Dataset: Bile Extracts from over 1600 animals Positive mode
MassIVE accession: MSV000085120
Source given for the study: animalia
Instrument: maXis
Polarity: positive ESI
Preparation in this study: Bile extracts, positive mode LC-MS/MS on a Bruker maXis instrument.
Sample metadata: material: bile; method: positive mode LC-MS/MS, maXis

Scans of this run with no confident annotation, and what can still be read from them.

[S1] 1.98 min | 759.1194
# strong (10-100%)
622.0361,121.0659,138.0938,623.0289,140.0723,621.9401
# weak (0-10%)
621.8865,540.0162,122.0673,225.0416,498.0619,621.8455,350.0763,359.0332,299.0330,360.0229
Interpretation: By mass alone: 140.0723 C7H10NO2+, 121.0659 C8H9O+. No confident formula. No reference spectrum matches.

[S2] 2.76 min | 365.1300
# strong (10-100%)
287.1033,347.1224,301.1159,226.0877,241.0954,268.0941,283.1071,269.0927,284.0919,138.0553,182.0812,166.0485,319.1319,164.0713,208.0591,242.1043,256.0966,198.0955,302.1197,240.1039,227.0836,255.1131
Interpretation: Ion C17H21N2O7+, likely [M+H]+ of C17H20N2O7; structure open.
Peak assignments: 138.0553 = C7H8NO2+ | 164.0713 = C9H10NO2+ | 182.0812 = C9H12NO3+ | 226.0877 = C14H12NO2+ | 227.0836 = C13H11N2O2+ | 240.1039 = C15H14NO2+ | 241.0954 = C11H15NO5+• | 242.1043 = C11H16NO5+ | 255.1131 = C15H15N2O2+ | 256.0966 = C15H14NO3+ | 268.0941 = C13H16O6+• | 269.0927 = C15H13N2O3+ (C2H8O4 lost) | 283.1071 = C16H15N2O3+ (CH6O4 lost) | 284.0919 = C16H14NO4+ (CH7NO3 lost) | 287.1033 = C15H15N2O4+ (C2H6O3 lost) | 301.1159 = C13H19NO7+• | 319.1319 = C16H19N2O5+ (CH2O2 lost) | 347.1224 = C17H19N2O6+ (H2O lost)

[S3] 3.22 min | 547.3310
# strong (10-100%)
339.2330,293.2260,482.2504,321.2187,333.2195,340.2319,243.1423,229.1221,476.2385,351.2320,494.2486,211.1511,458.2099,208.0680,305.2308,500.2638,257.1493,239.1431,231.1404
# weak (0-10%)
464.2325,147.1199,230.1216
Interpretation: Ion formula probably C24H51O13+. A better scan would help confirm this. Some main peaks are unassigned, so the spectrum may be mixed.

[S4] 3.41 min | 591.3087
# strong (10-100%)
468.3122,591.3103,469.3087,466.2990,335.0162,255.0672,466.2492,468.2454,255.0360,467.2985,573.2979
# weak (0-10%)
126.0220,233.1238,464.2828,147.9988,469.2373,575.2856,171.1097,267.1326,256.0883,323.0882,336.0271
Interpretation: Formula candidates: C31H47N2O7S+ (87% of fragment height). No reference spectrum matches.

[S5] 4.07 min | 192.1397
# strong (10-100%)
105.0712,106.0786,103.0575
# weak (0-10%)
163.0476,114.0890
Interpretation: By mass alone: 105.0712 C8H9+. Formula candidates: C9H22NOS+ (64% of fragment height). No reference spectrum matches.

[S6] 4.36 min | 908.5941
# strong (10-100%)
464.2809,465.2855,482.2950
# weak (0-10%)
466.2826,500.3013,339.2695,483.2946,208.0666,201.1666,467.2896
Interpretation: Ion formula probably C52H82N3O10+. Another ion of the same compound would help confirm this.

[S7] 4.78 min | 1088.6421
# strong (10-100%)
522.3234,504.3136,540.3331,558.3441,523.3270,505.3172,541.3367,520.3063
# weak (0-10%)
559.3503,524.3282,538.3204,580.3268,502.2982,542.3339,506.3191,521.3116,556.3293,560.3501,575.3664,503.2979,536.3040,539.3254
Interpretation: Ion formula probably C58H99NNaO12S2+. Another ion of the same compound would help confirm this. Some main peaks are unassigned, so the spectrum may be mixed.

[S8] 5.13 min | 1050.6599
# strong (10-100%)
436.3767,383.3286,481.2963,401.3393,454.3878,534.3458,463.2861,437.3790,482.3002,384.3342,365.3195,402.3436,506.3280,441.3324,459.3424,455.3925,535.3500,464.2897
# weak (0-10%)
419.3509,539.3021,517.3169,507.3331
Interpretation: Ion C54H100NO14S2+, likely [2M+NH4]+ of C27H48O7S; structure open. Another ion of the same compound would help confirm this.
Peak assignments: 365.3195 = C27H41+ | 419.3509 = C27H47O3+ | 454.3878 = C27H52NO4+

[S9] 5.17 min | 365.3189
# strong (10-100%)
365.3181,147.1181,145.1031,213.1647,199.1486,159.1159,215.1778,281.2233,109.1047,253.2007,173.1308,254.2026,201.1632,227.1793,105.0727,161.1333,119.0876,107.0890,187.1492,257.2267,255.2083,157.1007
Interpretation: By mass alone: 161.1333 C12H17+, 147.1181 C11H15+. No confident formula. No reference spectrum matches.

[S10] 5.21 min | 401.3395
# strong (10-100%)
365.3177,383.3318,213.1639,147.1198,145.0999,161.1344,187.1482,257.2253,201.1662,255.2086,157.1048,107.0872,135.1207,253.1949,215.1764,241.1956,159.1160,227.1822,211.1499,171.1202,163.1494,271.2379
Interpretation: Ion formula C27H45O2+; adduct and structure open.

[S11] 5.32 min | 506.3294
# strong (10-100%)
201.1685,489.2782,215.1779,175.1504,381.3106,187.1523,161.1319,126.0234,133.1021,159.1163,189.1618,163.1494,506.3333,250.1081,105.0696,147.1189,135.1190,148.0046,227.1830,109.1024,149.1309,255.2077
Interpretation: Ion C29H48NO4S+, likely [M+H-2H2O]+ of C29H51NO6S; structure open.
Peak assignments: 105.0696 = C8H9+ | 109.1024 = C8H13+ | 126.0234 = C2H8NO3S+ | 133.1021 = C10H13+ | 159.1163 = C12H15+ | 161.1319 = C12H17+ | 163.1494 = C12H19+ | 187.1523 = C11H23S+ | 201.1685 = C12H25S+ | 227.1830 = C14H27S+ | 250.1081 = C13H16NO4+ | 506.3333 = C29H48NO4S+ (precursor)
Structure candidates for C29H51NO6S [M+H-2H2O]+, most likely first: 3alpha,7alpha-dihydroxy-5beta-cholestan-26-oyl taurine, CC(CCCC(C)C1CCC2C3C(O)CC4CC(O)CCC4(C)C3CCC12C)C(=O)NCCS(=O)(=O)O (0.48) | other (0.52)

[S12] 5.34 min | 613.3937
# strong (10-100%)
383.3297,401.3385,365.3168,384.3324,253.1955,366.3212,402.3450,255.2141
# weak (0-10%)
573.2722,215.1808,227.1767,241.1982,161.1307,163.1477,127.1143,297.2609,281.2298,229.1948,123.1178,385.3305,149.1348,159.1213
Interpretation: Ion formula C33H57O10+; adduct and structure open. A better scan would help confirm this.

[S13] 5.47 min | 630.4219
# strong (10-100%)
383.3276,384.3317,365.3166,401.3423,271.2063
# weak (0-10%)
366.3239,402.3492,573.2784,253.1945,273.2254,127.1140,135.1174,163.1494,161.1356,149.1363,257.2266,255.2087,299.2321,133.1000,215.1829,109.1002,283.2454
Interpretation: Ion C33H60NO10+, likely [M+NH4]+ of C33H56O10; structure open.

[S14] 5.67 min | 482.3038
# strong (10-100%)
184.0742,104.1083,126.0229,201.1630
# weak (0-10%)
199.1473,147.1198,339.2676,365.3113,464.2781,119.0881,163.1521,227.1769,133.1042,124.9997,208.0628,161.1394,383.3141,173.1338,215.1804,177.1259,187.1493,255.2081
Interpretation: By mass alone: 173.1338 C13H17+, 161.1394 C6H17N4O+, 104.1083 C5H14NO+. No confident formula. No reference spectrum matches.

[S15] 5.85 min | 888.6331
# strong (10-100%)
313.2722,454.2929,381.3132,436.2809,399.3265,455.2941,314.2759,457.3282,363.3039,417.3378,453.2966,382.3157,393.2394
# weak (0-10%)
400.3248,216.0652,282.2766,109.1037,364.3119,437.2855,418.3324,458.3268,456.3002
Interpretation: Ion formula probably C54H88NaO8+. What was isolated is the M+1 isotope of that ion.

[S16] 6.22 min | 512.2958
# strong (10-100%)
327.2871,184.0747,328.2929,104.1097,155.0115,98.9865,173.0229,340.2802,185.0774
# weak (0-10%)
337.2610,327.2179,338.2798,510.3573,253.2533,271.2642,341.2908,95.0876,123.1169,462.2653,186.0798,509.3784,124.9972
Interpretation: Ion formula C23H47NO9P+; adduct and structure open.

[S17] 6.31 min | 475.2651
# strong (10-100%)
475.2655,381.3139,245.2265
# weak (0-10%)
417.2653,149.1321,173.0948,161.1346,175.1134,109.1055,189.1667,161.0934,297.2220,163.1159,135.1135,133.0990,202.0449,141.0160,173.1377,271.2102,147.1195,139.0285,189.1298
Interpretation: Ion formula probably C25H40NaO7+.

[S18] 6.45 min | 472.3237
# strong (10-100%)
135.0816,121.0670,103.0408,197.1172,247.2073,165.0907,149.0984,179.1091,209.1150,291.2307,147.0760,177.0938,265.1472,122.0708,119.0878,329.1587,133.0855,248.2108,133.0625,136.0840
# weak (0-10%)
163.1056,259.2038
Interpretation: By mass alone: 147.0760 C5H11N2O3+, 135.0816 C9H11O+. No confident formula. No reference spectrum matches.

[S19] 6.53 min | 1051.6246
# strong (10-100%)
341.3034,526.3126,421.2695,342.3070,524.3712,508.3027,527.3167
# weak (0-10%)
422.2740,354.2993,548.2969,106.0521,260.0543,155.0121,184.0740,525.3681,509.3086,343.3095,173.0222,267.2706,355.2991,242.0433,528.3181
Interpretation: Ion formula C48H97N2O18P2+; adduct and structure open.

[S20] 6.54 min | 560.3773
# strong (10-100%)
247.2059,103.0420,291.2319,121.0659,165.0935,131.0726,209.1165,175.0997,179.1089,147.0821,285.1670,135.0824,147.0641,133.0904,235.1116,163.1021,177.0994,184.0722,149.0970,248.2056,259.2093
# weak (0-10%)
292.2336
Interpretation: Ion formula probably C29H54NO9+.
Peak assignments: 103.0420 = C7H5N+• | 121.0659 = C8H9O+ | 131.0726 = C9H9N+• | 133.0904 = C9H11N+• | 147.0821 = C10H11O+ | 149.0970 = C10H13O+ | 175.0997 = C11H13NO+• | 209.1165 = C12H17O3+ | 235.1116 = C17H15O+ | 247.2059 = C17H27O+ | 285.1670 = C22H21+ | 291.2319 = C19H31O2+

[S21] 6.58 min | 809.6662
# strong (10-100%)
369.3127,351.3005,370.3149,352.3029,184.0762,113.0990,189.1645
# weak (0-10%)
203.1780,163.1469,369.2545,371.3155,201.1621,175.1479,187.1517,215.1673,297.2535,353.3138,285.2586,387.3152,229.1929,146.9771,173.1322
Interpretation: Ion formula probably C52H89O6+. Another ion of the same compound would help confirm this. Some main peaks are unassigned, so the spectrum may be mixed.

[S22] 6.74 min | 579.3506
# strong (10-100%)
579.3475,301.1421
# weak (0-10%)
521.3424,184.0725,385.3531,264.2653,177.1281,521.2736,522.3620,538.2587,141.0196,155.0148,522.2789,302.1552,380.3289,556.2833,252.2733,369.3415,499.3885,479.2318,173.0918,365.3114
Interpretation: Precursor loses HPO3 to 499.3885. By mass alone: 141.0196 C6H5O4+. No confident formula. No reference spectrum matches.
